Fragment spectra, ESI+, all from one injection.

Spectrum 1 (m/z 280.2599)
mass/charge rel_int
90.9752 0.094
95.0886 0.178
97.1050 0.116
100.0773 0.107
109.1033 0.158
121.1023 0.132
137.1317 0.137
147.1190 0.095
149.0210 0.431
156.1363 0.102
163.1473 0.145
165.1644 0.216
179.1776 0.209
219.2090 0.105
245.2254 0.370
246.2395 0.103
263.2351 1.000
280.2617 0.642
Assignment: A weak lead: FA 18:2 amide, C18H33NO, [M+H]+. This scan alone may not settle the call. (p = 0.51). Retention 5.9 min.
Fragment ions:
  100.0773: C5H10NO+
  121.1023: C9H13+
  137.1317: C10H17+
  156.1363: C9H18NO+
  163.1473: C12H19+
  165.1644: C12H21+
  179.1776: C13H23+
  219.2090: C16H27+ (loss of C2H7NO)
  245.2254: C18H29+ (loss of H2O + NH3)
  263.2351: C18H31O+ (loss of NH3)
  280.2617: C18H34NO+ precursor

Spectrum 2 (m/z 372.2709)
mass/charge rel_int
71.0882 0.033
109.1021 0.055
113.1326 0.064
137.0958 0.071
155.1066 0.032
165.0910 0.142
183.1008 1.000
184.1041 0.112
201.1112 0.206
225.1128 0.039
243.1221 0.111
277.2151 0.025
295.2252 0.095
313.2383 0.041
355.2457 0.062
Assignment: Tentative formulas, best first: C20H38NO5+, score 0.34. By mass alone: 113.1326 C8H17+, 109.1021 C8H13+. Retention 6.3 min.

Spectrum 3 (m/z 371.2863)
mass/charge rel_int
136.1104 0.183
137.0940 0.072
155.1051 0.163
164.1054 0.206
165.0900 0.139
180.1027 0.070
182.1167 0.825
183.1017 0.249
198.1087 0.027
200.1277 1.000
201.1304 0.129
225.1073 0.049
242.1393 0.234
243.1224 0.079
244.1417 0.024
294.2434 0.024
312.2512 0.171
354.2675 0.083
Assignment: C20H39N2O4+; most likely C20H35NO4 as [M+NH4]+. No structure assigned. (p = 0.89). Retention 5.9 min.
Fragment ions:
  136.1104: C9H14N+
  137.0940: C9H13O+
  155.1051: C9H15O2+
  164.1054: C10H14NO+
  165.0900: C10H13O2+
  180.1027: C10H14NO2+
  182.1167: C10H16NO2+
  183.1017: C10H15O3+
  200.1277: C10H18NO3+
  242.1393: C12H20NO4+
  312.2512: C18H34NO3+ (loss of C2H5NO)

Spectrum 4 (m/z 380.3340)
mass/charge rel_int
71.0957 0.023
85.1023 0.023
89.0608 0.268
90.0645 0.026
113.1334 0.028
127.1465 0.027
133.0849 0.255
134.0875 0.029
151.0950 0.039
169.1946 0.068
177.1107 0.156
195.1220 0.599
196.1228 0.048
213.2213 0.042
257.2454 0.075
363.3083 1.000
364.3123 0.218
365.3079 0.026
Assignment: Tentatively 3,6,9,12-Tetraoxatetracosan-1-ol, CCCCCCCCCCCCOCCOCCOCCOCCO or a related isomer (C20H42O5, [M+NH4]+). Class: Organooxygen compounds. (p = 0.58). Retention 5.6 min.
Fragment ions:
  169.1946: C12H25+
  195.1220: C8H19O5+
  363.3083: C20H43O5+ (loss of NH3)
Candidates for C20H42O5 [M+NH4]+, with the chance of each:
  3,6,9,12-Tetraoxatetracosan-1-ol, CCCCCCCCCCCCOCCOCCOCCOCCO: 0.58
  not listed: 0.42

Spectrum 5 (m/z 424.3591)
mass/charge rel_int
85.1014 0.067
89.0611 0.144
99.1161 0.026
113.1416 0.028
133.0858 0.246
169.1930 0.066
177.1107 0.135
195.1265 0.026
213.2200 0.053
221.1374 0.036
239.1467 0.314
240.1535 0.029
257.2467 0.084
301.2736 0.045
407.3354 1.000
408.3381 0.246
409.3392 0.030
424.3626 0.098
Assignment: Tentatively Laureth-5, CCCCCCCCCCCCOCCOCCOCCOCCOCCO or a related isomer (C22H46O6, [M+NH4]+). Class: Organooxygen compounds. (p = 0.59). Retention 5.6 min.
Fragment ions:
  85.1014: C6H13+
  169.1930: C12H25+
  213.2200: C14H29O+
  239.1467: C10H23O6+
  407.3354: C22H47O6+ (loss of NH3)
  424.3626: C22H50NO6+ precursor
Candidates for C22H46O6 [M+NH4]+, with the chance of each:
  Laureth-5, CCCCCCCCCCCCOCCOCCOCCOCCOCCO: 0.59
  CCCCCCCCC(C)CCOCCOCCOCCOCCOCCO: 0.03
  not listed: 0.38

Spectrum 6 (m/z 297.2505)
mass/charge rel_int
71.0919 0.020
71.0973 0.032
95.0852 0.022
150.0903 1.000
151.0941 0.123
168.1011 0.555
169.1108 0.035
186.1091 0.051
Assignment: Tentative composition C17H33N2O2+. This scan alone may not settle the call. (p = 0.80). Retention 6.3 min.
Fragment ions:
  150.0903: C9H12NO+
  168.1011: C9H14NO2+

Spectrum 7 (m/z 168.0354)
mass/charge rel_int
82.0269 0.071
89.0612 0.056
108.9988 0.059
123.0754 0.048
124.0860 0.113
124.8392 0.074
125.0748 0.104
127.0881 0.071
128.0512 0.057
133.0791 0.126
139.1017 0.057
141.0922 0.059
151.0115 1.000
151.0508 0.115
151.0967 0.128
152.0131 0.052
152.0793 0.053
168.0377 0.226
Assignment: Tentative composition C5H6N5S+. Retention 5.7 min.

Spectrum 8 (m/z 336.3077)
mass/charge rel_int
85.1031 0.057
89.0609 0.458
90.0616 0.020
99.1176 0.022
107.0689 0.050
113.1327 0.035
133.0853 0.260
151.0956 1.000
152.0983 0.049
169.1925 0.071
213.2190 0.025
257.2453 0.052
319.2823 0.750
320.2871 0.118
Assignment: [M+NH4]+ of C18H38O4; probably Triethylene Glycol Monododecyl Ether, CCCCCCCCCCCCOCCOCCOCCO or a near isomer. Class: Organooxygen compounds. (p = 0.70). Retention 5.6 min.
Fragment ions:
  107.0689: C4H11O3+
  151.0956: C6H15O4+
  257.2453: C16H33O2+ (loss of C2H9NO2)
  319.2823: C18H39O4+ (loss of NH3)
Candidates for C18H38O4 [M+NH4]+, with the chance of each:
  Triethylene Glycol Monododecyl Ether, CCCCCCCCCCCCOCCOCCOCCO: 0.70
  2-[2-[2-(10-methylundecoxy)ethoxy]ethoxy]ethanol, CC(C)CCCCCCCCCOCCOCCOCCO: 0.06
  2-[2-[2-(3-methylundecoxy)ethoxy]ethoxy]ethanol, CCCCCCCCC(C)CCOCCOCCOCCO: 0.05
  2-[2-[2-(9-methylundecoxy)ethoxy]ethoxy]ethanol, CCC(C)CCCCCCCCOCCOCCOCCO: 0.04
  2-[2-[2-(5-methylundecoxy)ethoxy]ethoxy]ethanol, CCCCCCC(C)CCCCOCCOCCOCCO: 0.03
  not listed: 0.12

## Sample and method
Species: Euphorbia fiherenensis
Mass spectrometer: Maxis II q-TOF
Preparation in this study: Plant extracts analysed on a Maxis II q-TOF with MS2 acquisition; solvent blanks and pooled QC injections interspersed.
This injection: material: trunk
Study: Various plant parts
Tags: Euphorbia, LC-MS
Repository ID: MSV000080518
